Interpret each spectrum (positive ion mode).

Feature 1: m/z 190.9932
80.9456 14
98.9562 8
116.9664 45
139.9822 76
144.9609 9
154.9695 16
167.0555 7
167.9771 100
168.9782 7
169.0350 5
Likely inorganic or metal-containing ion. Elutes at 4.3 min.

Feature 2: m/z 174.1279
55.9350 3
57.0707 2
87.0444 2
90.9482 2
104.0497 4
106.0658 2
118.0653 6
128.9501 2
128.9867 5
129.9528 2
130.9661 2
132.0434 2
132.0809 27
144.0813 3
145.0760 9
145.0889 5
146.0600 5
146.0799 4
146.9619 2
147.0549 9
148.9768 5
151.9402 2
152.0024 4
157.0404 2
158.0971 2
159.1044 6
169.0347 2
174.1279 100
Tentatively 2,2,4-Trimethyl-1,2-dihydroquinoline, CC1=CC(C)(C)Nc2ccccc21 (C12H15N, [M+H]+). Elutes at 4.3 min.
Chance of each structure for C12H15N [M+H]+: 2,2,4-Trimethyl-1,2-dihydroquinoline, CC1=CC(C)(C)Nc2ccccc21 54% | other 46%
Fragment ions: 57.0707 C4H9+ | 104.0497 C7H6N+ (loss of C5H10) | 106.0658 C7H8N+ (loss of C5H8) | 118.0653 C8H8N+ (loss of C4H8) | 132.0809 C9H10N+ (loss of C3H6) | 144.0813 C10H10N+ (loss of C2H6) | 145.0889 C10H11N+• | 158.0971 C11H12N+ (loss of CH4) | 159.1044 C11H13N+• | 174.1279 precursor

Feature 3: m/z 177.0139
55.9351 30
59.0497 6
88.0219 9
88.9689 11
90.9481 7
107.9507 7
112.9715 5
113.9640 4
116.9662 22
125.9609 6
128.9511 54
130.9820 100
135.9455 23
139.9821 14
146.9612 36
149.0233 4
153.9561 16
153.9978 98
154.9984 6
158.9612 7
Likely inorganic or metal-containing ion. Elutes at 4.3 min.

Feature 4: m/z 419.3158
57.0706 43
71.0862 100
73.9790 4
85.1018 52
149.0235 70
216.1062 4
Ion C26H43O4+, likely [M+H]+ of C26H42O4; structure open. Class: Benzene and substituted derivatives. Elutes at 4.3 min.
Chance of each structure for C26H42O4 [M+H]+: Diisononyl phthalate, CC(C)CCCCCCOC(=O)c1ccccc1C(=O)OCCCCCCC(C)C 30% | Bis(3,5,5-trimethylhexyl) phthalate, CC(CCOC(=O)c1ccccc1C(=O)OCCC(C)CC(C)(C)C)CC(C)(C)C 5% | bis(2,4-dimethylheptyl) benzene-1,2-dicarboxylate, CCCC(C)CC(C)COC(=O)c1ccccc1C(=O)OCC(C)CC(C)CCC 3% | other 62%
Fragment ions: 57.0706 C4H9+ | 71.0862 C5H11+ | 85.1018 C6H13+ | 149.0235 C8H5O3+

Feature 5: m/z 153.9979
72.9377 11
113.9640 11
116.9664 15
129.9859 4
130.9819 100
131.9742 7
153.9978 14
Likely inorganic or metal-containing ion. Elutes at 4.3 min.

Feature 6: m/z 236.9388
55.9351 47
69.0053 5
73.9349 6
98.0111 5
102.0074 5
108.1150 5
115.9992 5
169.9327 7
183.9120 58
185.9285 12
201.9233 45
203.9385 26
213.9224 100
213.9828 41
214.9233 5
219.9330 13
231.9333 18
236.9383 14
Likely inorganic or metal-containing ion. Elutes at 4.3 min.

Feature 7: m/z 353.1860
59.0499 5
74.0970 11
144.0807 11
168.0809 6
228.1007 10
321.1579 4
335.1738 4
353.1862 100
Ion C21H25N2O3+, likely [M+H]+ of C21H24N2O3; structure open. Elutes at 4.3 min.
Fragment ions: 59.0499 C3H7O+ | 74.0970 C4H12N+ | 144.0807 C10H10N+ | 168.0809 C12H10N+ | 353.1862 precursor

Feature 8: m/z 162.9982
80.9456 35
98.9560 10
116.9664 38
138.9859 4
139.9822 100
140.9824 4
Likely inorganic or metal-containing ion. Elutes at 4.3 min.

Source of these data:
MS platform: Q Exactive HF
Preparation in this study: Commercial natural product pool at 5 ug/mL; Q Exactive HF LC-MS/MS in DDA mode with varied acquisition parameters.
Run details: material: commercial natural products pool; method: DDA, isolation window setting 2; dose: 5 ug/mL
Dataset: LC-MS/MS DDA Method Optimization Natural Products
